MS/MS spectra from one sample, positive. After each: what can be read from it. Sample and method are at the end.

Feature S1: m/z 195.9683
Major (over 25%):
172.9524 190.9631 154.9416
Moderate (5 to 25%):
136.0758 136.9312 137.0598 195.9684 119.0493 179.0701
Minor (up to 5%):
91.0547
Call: Reads as inorganic or metal-containing ion. Confidence 0.80. RT 0.9 min.

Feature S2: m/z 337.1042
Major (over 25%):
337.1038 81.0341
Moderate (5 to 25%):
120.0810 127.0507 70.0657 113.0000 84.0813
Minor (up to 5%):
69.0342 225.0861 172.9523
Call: Small ions: 120.0810 C8H10N+, 84.0813 C5H10N+, 81.0341 C5H5O+, 70.0657 C4H8N+. RT 0.9 min.

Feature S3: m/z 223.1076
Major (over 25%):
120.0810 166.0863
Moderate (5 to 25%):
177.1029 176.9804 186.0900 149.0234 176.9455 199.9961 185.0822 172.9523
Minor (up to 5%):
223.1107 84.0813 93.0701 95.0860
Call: [M+H]+ of C11H14N2O3; probably Glycyl-phenylalanine, NCC(=O)NC(Cc1ccccc1)C(=O)O or a near isomer. Likely class: Carboxylic acids and derivatives. Confidence 0.82. RT 0.9 min.
Chance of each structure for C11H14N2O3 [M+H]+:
Glycyl-phenylalanine, NCC(=O)NC(Cc1ccccc1)C(=O)O 82%
something else 18%
Annotated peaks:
84.0813 C5H10N+
93.0701 C7H9+
95.0860 C7H11+
120.0810 C8H10N+
149.0234 C8H5O3+ loss of C3H10N2
166.0863 C9H12NO2+ loss of C2H3NO
177.1029 C10H13N2O+ loss of CH2O2
223.1107 C11H15N2O3+ (precursor)

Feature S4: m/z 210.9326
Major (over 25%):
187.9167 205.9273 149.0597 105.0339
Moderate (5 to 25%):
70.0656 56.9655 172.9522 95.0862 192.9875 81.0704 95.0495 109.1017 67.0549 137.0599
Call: No confident match or formula. RT 1.0 min.

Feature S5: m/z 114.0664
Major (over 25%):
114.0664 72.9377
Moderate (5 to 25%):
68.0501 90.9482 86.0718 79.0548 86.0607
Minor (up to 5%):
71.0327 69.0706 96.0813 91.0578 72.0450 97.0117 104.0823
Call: Best ion formula, uncertain: C4H8N3O+. RT 1.0 min.

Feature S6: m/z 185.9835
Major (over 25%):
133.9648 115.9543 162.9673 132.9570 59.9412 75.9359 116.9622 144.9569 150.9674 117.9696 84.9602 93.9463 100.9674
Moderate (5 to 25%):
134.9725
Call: Reads as inorganic or metal-containing ion. Confidence 0.80. RT 1.0 min.

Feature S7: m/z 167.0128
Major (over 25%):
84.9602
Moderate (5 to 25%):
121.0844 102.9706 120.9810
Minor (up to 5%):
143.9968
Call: Reads as inorganic or metal-containing ion. A better scan would help confirm this. Confidence 0.74. RT 1.0 min.

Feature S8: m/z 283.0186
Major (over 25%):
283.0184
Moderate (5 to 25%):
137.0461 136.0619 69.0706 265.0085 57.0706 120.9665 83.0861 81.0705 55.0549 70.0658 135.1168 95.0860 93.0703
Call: Precursor loses H2O to 265.0085, C6H10O5 to 120.9665. Small ions: 81.0705 C6H9+, 70.0658 C4H8N+, 69.0706 C5H9+, 57.0706 C4H9+, 55.0549 C4H7+. RT 1.0 min.

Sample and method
Source: Golden Syrian hamster
MS platform: Q Exactive Plus
Preparation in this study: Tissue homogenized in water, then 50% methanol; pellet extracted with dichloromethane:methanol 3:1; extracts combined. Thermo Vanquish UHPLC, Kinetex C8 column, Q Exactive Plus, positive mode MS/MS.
Sample: material: spleen; health: uninfected; treatment: no antibiotics; method: C8 column, positive mode, Q Exactive Plus
Study: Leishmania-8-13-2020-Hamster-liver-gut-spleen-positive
